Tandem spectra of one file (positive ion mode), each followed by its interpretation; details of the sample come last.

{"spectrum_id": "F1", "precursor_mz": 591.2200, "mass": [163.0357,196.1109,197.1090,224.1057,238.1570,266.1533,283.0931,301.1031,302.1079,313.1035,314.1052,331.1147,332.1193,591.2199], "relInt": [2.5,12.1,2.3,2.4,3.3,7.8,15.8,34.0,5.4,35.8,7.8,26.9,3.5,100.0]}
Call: Likely formula C31H36O10 ([M+Na]+, ion C31H36NaO10+). Retention time: 389 s.
Annotated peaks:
163.0357 C7H8NaO3+
591.2199 precursor

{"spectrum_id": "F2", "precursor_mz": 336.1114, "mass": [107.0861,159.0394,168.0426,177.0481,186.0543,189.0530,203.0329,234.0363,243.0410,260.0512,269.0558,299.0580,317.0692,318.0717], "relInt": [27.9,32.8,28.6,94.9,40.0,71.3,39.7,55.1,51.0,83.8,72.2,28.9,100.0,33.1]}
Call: Small ions: 107.0861 C8H11+. Retention time: 420 s.

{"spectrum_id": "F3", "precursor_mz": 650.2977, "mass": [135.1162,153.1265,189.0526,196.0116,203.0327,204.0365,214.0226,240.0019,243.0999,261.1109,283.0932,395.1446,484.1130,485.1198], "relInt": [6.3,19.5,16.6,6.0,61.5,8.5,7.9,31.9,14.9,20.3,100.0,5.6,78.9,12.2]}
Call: Likely formula C36H40O10 ([M+NH4]+, ion C36H44NO10+). Retention time: 424 s.
Annotated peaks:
135.1162 C10H15+
153.1265 C10H17O+
189.0526 C11H9O3+
203.0327 C11H7O4+
243.0999 C15H15O3+
261.1109 C15H17O4+
283.0932 C17H15O4+
395.1446 C23H23O6+

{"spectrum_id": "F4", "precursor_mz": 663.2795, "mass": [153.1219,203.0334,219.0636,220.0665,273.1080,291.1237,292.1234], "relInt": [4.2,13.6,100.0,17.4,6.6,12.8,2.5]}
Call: Not annotated. Retention time: 433 s.

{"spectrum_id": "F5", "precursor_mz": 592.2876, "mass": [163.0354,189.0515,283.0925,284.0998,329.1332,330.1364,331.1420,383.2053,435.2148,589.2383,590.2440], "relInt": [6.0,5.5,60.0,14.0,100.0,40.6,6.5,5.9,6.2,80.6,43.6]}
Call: Ion formula C34H42NO8+; adduct and structure open. This ion alone may not settle the call. Retention time: 453 s.

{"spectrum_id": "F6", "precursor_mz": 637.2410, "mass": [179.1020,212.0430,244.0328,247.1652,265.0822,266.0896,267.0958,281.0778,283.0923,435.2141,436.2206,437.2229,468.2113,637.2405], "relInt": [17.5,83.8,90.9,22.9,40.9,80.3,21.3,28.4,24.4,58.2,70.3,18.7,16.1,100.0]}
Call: Best ion formula, uncertain: C36H38NaO9+. Retention time: 467 s.
Annotated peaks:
179.1020 C9H16NaO2+
247.1652 C14H24NaO2+
637.2405 precursor

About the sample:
Source given for the study: food metagenome
Instrument: maXis
Method: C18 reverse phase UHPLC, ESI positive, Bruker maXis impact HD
Extract: ethanol-water (19:1)
Setting: solid material, frozen
Food category: food_source_plant
Material: Orange_raw
Dataset: GFOP - Food - Beverage - Data set 1
Accession: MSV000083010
